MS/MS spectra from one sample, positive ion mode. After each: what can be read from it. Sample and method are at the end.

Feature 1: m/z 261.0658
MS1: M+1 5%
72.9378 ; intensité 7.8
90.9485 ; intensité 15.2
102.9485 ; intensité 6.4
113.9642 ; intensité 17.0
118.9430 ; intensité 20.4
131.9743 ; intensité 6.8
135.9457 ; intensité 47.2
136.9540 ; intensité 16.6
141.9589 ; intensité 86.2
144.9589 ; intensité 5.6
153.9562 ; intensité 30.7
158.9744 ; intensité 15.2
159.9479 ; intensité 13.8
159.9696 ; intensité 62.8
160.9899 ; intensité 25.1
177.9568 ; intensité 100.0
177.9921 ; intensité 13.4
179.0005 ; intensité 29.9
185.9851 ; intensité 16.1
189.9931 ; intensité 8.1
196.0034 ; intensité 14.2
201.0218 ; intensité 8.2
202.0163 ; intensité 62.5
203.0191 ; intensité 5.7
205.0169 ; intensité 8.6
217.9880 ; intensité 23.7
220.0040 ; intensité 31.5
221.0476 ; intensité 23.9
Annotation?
Likely iron adduct ion: FeC9H19NO4+. Estimated probability 0.83. RT = 56.3 min CE 30.

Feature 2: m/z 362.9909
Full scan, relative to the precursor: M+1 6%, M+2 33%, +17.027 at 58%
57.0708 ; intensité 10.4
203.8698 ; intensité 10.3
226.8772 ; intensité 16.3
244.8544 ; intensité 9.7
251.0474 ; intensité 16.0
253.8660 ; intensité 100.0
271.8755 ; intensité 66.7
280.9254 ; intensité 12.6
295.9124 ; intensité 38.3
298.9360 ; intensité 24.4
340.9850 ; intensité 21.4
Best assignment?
Reads as inorganic or metal-containing ion. Estimated probability 0.80. RT = 56.4 min CE 30.

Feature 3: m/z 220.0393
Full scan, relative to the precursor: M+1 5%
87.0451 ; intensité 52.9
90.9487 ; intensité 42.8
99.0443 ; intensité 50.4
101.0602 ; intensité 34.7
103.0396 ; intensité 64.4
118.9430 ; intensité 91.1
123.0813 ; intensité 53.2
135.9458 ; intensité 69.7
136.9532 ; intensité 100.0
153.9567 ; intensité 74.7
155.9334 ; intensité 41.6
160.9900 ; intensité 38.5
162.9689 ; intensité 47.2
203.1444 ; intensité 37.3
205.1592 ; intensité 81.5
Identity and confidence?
Likely iron adduct ion: FeC7H16O4+. Estimated probability 0.63. RT = 56.4 min CE 30.

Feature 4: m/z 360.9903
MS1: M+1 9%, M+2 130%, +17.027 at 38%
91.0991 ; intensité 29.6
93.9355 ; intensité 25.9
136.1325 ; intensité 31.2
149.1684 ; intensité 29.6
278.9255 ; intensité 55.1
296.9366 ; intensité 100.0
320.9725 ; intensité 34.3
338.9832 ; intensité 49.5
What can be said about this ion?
Reads as inorganic or metal-containing ion. This scan alone may not settle the call. Estimated probability 0.78. RT = 56.4 min CE 30.

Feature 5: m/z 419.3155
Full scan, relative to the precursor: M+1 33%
50.0802 ; intensité 2.1
57.0708 ; intensité 40.4 [C4H9+]
64.0373 ; intensité 2.0
71.0863 ; intensité 78.3 [C5H11+]
72.0898 ; intensité 2.3
85.1020 ; intensité 44.1 [C6H13+]
86.1051 ; intensité 3.6
149.0237 ; intensité 100.0 [C8H5O3+]
150.0273 ; intensité 10.4
167.0338 ; intensité 3.1
191.0709 ; intensité 9.0 [C11H11O3+]
209.0814 ; intensité 12.8 [C11H13O4+]
217.0621 ; intensité 2.5
310.3656 ; intensité 2.9
388.2695 ; intensité 2.9
412.0381 ; intensité 2.4
Identity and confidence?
Likely formula C26H42O4 ([M+H]+, ion C26H43O4+). Class: Benzene and substituted derivatives. Estimated probability 0.98. RT = 56.4 min CE 30.
Chance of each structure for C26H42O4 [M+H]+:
  Diisononyl phthalate, CC(C)CCCCCCOC(=O)c1ccccc1C(=O)OCCCCCCC(C)C: 30%
  Bis(3,5,5-trimethylhexyl) phthalate, CC(CCOC(=O)c1ccccc1C(=O)OCCC(C)CC(C)(C)C)CC(C)(C)C: 5%
  bis(2,4-dimethylheptyl) benzene-1,2-dicarboxylate, CCCC(C)CC(C)COC(=O)c1ccccc1C(=O)OCC(C)CC(C)CCC: 3%
  other: 62%

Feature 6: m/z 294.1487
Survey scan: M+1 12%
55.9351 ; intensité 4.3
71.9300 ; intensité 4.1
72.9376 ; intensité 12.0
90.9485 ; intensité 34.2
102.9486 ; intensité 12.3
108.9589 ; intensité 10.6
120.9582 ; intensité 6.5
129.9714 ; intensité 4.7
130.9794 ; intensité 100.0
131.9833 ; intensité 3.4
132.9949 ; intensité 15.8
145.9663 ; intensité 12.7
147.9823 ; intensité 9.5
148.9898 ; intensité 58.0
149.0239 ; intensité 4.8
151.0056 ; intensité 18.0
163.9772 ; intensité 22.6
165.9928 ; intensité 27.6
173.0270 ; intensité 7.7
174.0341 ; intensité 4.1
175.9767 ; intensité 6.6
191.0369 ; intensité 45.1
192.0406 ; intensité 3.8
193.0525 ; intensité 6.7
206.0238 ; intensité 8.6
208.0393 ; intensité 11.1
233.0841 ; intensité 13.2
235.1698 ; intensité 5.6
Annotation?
Likely iron adduct ion: FeC12H30O4+. Estimated probability 0.83. RT = 56.4 min CE 30.

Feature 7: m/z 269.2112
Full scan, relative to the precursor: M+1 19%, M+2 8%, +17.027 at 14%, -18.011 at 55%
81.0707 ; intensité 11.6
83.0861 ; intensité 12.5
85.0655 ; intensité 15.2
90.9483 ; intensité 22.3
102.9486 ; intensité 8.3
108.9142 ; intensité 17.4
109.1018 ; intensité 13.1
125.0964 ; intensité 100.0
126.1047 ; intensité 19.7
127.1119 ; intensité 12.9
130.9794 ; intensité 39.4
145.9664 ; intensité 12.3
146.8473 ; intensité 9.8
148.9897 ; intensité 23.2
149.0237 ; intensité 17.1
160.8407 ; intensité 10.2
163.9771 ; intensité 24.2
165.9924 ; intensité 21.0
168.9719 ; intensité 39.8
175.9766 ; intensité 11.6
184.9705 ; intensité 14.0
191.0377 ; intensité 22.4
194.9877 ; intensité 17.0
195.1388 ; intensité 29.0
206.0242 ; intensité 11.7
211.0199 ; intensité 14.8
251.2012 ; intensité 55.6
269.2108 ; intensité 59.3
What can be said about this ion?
Ion formula C16H29O3+; adduct and structure open. Another ion of the same compound would help confirm this. RT = 56.5 min CE 30.

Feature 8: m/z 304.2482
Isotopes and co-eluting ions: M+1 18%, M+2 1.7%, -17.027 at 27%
69.0707 ; intensité 28.6 [C5H9+]
71.0499 ; intensité 2.2
111.1174 ; intensité 100.0 [C8H15+]
112.1207 ; intensité 7.9
199.1695 ; intensité 6.4 [C12H23O2+]
Identity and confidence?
[M+NH4]+ of C16H30O4, probably 2,2,4-Trimethyl-1,3-pentadienol diisobutyrate, CC(C)C(=O)OCC(C)(C)C(OC(=O)C(C)C)C(C)C. Class: Carboxylic acids and derivatives. Estimated probability 0.87. RT = 56.5 min CE 30.
Chance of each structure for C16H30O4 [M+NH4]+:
  2,2,4-Trimethyl-1,3-pentadienol diisobutyrate, CC(C)C(=O)OCC(C)(C)C(OC(=O)C(C)C)C(C)C: 87%
  (3-butanoyloxy-2,2,4-trimethylpentyl) butanoate, CCCC(=O)OCC(C)(C)C(OC(=O)CCC)C(C)C: 4%
  other: 9%

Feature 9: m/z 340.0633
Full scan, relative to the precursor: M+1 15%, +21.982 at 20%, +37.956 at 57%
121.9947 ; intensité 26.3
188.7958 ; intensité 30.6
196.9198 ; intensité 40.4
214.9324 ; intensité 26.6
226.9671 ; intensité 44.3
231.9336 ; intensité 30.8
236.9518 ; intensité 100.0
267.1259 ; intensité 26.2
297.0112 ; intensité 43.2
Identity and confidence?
Reads as inorganic or metal-containing ion. Estimated probability 0.80. RT = 56.5 min CE 30.

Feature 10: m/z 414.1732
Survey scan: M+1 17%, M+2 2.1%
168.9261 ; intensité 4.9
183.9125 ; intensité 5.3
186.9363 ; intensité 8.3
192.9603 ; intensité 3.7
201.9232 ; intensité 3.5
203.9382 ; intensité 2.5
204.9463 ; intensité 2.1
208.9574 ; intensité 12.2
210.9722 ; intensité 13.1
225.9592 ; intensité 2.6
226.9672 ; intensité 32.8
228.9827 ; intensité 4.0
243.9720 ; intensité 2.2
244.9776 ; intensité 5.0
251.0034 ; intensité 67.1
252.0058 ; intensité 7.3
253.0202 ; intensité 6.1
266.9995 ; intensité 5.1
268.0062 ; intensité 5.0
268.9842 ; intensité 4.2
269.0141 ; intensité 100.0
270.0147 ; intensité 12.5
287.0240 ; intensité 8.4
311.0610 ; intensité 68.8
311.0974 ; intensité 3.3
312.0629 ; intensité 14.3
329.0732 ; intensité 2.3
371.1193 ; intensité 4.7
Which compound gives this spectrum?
Likely iron adduct ion: FeC16H38O6S+. Estimated probability 0.77. RT = 56.6 min CE 30.

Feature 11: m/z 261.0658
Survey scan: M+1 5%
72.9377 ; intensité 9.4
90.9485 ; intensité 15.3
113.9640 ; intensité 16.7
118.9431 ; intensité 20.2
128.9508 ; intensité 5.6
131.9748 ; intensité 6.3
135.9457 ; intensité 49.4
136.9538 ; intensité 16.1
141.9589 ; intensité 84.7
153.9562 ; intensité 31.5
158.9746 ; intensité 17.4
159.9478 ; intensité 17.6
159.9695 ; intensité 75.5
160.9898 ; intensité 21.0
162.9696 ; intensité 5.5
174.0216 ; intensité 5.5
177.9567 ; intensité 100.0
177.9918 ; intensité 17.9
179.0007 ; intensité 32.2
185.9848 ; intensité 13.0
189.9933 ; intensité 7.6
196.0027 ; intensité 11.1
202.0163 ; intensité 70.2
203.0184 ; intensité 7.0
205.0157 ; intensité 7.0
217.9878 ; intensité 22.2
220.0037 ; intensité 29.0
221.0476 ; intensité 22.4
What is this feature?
Likely iron adduct ion: FeC9H19NO4+. Estimated probability 0.83. RT = 56.6 min CE 30.

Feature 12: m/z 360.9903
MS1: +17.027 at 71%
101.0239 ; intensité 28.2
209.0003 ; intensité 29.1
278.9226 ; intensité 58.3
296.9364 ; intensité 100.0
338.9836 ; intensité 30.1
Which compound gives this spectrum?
Reads as inorganic or metal-containing ion. Estimated probability 0.80. RT = 56.7 min CE 30.

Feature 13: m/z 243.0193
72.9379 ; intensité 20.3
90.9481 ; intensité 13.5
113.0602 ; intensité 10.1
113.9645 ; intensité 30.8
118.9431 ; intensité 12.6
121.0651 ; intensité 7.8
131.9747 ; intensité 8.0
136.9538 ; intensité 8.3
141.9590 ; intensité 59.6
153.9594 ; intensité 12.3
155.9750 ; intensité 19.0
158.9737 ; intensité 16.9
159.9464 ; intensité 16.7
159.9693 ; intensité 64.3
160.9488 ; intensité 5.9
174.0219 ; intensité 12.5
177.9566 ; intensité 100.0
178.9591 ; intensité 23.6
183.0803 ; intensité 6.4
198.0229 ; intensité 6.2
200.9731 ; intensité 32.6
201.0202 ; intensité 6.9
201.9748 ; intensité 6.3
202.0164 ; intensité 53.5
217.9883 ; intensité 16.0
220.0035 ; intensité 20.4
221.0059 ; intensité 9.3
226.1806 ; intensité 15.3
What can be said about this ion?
Reads as inorganic or metal-containing ion. Estimated probability 0.80. RT = 56.7 min CE 30.

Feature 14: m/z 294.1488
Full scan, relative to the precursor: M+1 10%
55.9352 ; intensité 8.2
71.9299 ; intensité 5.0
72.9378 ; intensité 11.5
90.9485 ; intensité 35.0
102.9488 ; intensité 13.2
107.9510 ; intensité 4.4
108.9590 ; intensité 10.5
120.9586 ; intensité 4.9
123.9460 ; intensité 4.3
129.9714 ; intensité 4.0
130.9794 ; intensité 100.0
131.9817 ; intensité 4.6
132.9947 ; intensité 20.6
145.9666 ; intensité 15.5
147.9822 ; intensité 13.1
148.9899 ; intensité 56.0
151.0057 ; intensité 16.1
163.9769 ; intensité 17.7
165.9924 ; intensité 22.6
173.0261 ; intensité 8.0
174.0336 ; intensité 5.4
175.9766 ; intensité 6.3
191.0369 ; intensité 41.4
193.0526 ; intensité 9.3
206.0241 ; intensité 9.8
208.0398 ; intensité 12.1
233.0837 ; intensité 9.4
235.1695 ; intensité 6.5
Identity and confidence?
Likely iron adduct ion: FeC12H30O4+. Estimated probability 0.83. RT = 56.7 min CE 30.

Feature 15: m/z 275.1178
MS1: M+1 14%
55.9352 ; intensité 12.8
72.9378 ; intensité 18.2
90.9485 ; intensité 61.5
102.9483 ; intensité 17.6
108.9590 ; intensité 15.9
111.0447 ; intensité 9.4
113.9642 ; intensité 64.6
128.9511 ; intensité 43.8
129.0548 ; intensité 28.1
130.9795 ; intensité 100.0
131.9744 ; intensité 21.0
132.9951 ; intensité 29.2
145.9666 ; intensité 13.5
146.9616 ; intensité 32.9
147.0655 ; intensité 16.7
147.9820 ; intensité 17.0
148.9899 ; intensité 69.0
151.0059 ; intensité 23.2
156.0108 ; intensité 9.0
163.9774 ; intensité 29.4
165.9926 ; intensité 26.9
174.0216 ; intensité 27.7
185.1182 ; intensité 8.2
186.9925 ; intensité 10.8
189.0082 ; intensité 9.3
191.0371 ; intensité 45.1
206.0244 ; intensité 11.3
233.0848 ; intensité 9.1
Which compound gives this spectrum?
Likely iron adduct ion: FeC11H25NO3+. Estimated probability 0.91. RT = 56.7 min CE 30.

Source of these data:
Species named by the depositors: Reticulitermes speratus
Acquired on: Q Exactive
Sample metadata: isolate: WMC_MT548; tissue: Worker midgut content; organism: Reticulitermes speratus
